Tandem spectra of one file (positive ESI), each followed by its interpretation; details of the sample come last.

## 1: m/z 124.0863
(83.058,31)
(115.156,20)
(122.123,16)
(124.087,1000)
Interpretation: Ion formula C6H10N3+; adduct and structure open. A better scan would help confirm this. Eluted at 9.4 min.

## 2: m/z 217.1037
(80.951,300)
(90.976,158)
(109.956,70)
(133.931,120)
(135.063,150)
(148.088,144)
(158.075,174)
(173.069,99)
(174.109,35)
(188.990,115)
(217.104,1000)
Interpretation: Likely inorganic or metal-containing ion. A better scan would help confirm this. Estimated probability 0.78. Eluted at 9.2 min.

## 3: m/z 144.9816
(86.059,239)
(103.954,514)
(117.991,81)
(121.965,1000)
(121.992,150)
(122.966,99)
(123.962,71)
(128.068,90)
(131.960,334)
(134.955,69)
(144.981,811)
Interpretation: Likely inorganic or metal-containing ion. Estimated probability 0.80. Eluted at 9.1 min.

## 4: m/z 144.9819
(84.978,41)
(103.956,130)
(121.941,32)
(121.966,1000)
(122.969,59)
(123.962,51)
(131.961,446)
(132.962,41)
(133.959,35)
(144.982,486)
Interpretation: Likely inorganic or metal-containing ion. Estimated probability 0.80. Eluted at 9.8 min.

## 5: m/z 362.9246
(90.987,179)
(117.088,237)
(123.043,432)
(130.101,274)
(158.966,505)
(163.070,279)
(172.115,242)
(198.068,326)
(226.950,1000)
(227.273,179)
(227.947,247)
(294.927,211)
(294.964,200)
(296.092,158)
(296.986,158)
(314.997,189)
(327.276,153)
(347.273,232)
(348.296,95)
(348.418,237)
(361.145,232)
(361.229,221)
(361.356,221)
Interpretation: Likely inorganic or metal-containing ion. A better scan would help confirm this. Estimated probability 0.77. Eluted at 9.8 min.

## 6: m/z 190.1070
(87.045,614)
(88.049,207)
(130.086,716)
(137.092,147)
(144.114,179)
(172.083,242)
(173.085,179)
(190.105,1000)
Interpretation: Precursor loses C2H4O2 to 130.086. Fragments with one fitting formula: 87.045 C4H7O2+. Eluted at 9.3 min.

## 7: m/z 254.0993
(80.950,58)
(86.059,49) C4H8NO+ (C6H9NaO4 lost)
(86.923,42)
(87.045,194) C4H7O2+ (C6H10NNaO3 lost)
(121.895,62)
(133.087,77) C6H13O3+ (C4H4NNaO2 lost)
(159.011,42)
(170.041,19)
(172.097,940) C8H14NO3+ (C2H3NaO2 lost)
(172.162,21)
(173.097,143)
(174.198,23)
(186.110,50)
(193.084,31)
(194.078,217) C8H13NNaO3+ (C2H4O2 lost)
(196.081,36)
(198.105,52)
(208.911,60)
(219.127,46)
(234.968,42)
(248.241,55)
(254.100,1000) C10H17NNaO5+ (precursor)
Interpretation: Likely formula C10H17NO5 ([M+Na]+, ion C10H17NNaO5+). A better scan would help confirm this. Estimated probability 0.71. Eluted at 9.6 min.
Possible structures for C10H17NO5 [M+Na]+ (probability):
- 2-[acetyl(2-acetyloxyethyl)amino]ethyl acetate, CC(=O)OCCN(CCOC(C)=O)C(C)=O: 0.35
- not listed: 0.65

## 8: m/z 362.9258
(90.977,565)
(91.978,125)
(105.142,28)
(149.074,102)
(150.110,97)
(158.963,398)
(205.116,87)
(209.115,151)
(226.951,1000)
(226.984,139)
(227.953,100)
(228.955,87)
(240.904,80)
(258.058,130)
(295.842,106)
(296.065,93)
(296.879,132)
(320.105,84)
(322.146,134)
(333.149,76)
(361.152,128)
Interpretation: Likely inorganic or metal-containing ion. Estimated probability 0.80. Eluted at 10.0 min.

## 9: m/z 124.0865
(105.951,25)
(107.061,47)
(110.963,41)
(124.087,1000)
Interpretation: Likely formula C6H9N3 ([M+H]+, ion C6H10N3+). Eluted at 9.4 min.

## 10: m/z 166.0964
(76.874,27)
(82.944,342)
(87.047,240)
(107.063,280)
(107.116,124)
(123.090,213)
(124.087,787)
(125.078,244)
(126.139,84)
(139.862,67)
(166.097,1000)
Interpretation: Tentative composition C8H12N3O+. A better scan would help confirm this. Eluted at 9.3 min.

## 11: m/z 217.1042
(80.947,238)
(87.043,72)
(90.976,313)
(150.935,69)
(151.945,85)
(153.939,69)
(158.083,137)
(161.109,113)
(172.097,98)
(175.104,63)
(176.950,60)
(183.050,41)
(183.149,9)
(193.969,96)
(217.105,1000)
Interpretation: Likely inorganic or metal-containing ion. A better scan would help confirm this. Estimated probability 0.77. Eluted at 9.7 min.

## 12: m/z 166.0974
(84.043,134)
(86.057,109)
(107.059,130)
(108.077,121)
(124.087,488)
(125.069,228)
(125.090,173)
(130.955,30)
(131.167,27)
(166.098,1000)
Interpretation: Ion formula C8H12N3O+; adduct and structure open. A better scan would help confirm this. Eluted at 9.3 min.

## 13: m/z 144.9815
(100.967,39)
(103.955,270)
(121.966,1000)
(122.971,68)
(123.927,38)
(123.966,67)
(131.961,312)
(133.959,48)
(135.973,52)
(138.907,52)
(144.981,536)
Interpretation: Likely inorganic or metal-containing ion. Estimated probability 0.80. Eluted at 9.7 min.

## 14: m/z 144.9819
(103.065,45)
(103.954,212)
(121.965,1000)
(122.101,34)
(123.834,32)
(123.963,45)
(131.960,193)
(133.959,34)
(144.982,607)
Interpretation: Likely inorganic or metal-containing ion. Estimated probability 0.80. Eluted at 9.6 min.

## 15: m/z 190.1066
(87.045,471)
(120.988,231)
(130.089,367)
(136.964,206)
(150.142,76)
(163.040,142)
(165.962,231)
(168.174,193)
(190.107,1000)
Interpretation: Tentative composition C8H16NO4+. A better scan would help confirm this. Eluted at 9.3 min.

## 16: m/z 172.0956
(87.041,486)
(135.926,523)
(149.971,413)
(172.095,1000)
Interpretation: Tentative composition C8H14NO3+. A better scan would help confirm this. Eluted at 9.8 min.

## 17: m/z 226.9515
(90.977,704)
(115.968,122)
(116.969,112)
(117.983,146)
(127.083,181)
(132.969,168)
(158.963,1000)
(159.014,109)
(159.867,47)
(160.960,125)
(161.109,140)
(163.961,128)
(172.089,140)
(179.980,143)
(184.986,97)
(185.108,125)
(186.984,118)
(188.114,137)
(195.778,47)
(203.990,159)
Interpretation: Likely inorganic or metal-containing ion. A better scan would help confirm this. Estimated probability 0.78. Eluted at 9.8 min.

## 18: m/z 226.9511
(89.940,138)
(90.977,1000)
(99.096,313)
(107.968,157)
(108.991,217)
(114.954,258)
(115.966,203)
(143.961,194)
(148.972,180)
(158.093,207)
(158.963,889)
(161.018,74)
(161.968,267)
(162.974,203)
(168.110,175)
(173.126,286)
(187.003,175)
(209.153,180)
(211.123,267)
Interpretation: Probably not a sample metabolite as such: salt cluster ion, C3HO4F3Na3+. A better scan would help confirm this. Estimated probability 0.95. Eluted at 9.7 min.

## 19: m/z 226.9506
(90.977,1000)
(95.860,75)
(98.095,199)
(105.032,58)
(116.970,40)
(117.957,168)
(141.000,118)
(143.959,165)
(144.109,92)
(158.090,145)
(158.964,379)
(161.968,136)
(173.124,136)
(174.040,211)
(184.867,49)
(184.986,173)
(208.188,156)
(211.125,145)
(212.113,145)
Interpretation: Probably not a sample metabolite as such: salt cluster ion, C3H3O6Na4+. A better scan would help confirm this. Estimated probability 0.95. Eluted at 9.7 min.

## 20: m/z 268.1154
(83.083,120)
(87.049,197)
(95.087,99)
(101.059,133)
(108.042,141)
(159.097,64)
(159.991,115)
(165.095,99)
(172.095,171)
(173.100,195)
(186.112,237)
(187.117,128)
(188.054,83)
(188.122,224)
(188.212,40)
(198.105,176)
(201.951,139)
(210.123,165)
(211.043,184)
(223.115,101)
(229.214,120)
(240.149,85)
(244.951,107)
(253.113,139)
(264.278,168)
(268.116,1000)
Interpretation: Ion formula C11H19NNaO5+; adduct and structure open. A better scan would help confirm this. Eluted at 9.6 min.

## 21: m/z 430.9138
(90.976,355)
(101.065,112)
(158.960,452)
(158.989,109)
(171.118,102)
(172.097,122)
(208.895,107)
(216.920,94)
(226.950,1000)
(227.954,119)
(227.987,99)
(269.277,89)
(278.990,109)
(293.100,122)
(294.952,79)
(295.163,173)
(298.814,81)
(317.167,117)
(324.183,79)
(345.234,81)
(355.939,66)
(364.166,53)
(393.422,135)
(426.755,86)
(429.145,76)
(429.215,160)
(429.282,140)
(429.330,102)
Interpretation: Likely inorganic or metal-containing ion. A better scan would help confirm this. Estimated probability 0.74. Eluted at 9.9 min.

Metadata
Organism or sample type: Homo sapiens
Acquired on: maXis
Run details: treatment: personal products before study; method: C18 positive ESI, maXis Q-TOF; time: week 0; clinical group: healthy; material: skin swab, Arm
Data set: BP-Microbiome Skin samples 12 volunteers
